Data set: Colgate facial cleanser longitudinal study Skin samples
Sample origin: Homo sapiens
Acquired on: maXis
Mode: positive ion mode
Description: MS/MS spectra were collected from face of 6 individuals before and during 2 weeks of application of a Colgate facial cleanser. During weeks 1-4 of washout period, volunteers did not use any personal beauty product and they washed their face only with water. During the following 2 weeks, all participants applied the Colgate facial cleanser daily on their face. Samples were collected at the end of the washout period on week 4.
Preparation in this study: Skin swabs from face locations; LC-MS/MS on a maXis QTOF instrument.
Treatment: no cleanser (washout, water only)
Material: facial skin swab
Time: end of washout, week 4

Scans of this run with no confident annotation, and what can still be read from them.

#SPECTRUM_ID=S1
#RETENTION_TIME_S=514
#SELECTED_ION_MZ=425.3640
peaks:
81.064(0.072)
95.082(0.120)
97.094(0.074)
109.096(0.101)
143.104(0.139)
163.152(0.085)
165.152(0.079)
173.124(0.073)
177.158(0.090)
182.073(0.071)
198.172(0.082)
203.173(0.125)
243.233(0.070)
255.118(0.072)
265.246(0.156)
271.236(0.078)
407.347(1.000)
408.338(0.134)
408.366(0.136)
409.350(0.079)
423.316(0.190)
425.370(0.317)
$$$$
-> Ion formula probably C26H49O4+. This scan alone may not settle the call.

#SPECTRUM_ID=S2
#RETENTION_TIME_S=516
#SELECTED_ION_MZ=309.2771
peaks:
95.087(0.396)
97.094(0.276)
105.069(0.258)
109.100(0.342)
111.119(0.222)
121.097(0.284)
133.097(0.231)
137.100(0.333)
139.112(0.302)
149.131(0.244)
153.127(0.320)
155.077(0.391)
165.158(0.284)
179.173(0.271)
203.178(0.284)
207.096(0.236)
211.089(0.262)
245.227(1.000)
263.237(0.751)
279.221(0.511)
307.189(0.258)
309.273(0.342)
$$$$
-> Probably FA 18:2 ethyl ester, C20H36O2, as [M+H]+. Much of the strong signal is not assigned to this ion.

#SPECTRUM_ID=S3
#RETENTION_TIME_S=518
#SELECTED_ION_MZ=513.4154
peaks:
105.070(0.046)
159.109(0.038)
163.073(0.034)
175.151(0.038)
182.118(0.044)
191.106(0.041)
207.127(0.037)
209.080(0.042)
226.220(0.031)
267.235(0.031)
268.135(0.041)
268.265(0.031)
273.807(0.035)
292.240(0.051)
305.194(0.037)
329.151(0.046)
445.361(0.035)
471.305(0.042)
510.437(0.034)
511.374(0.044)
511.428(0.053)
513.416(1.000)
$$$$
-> Ion formula probably C28H58NaO6+. This ion alone may not settle the call.

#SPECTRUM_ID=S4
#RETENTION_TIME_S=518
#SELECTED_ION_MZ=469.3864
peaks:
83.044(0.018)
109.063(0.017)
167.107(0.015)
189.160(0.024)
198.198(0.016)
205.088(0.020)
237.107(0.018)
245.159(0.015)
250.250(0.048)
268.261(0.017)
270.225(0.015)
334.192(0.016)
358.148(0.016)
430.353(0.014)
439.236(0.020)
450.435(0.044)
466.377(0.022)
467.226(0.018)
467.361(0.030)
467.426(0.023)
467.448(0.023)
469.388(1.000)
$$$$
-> Ion formula C26H54NaO5+; adduct and structure open. This ion alone may not settle the call.

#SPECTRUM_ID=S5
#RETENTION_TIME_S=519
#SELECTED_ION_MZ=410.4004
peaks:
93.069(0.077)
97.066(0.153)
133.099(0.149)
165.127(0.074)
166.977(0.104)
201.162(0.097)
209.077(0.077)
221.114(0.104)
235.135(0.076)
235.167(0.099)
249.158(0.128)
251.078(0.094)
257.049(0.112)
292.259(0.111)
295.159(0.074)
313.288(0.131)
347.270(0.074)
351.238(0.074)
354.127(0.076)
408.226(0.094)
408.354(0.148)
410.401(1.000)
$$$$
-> Ion formula probably C26H52NO2+. This scan alone may not settle the call.

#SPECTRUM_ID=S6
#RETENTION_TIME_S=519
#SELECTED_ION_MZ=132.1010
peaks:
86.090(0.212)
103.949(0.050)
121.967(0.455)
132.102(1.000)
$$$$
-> Ion formula probably C6H14NO2+.

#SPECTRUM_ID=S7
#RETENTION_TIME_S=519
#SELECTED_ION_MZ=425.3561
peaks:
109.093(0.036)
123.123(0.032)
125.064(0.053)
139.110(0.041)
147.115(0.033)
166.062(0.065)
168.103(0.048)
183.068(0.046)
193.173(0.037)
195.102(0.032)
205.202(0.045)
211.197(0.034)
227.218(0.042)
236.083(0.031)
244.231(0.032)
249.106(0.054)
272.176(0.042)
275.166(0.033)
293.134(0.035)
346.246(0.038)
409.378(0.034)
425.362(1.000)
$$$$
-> Ion formula probably C24H50NaO4+. This ion alone may not settle the call.

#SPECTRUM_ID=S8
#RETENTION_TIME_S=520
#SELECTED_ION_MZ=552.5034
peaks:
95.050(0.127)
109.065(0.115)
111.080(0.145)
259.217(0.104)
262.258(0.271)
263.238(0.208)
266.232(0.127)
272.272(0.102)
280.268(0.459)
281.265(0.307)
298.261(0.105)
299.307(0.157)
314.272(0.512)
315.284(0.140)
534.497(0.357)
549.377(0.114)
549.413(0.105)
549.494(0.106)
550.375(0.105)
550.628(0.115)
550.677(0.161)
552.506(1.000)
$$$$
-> Fragments with one fitting formula: 95.050 C6H7O+.
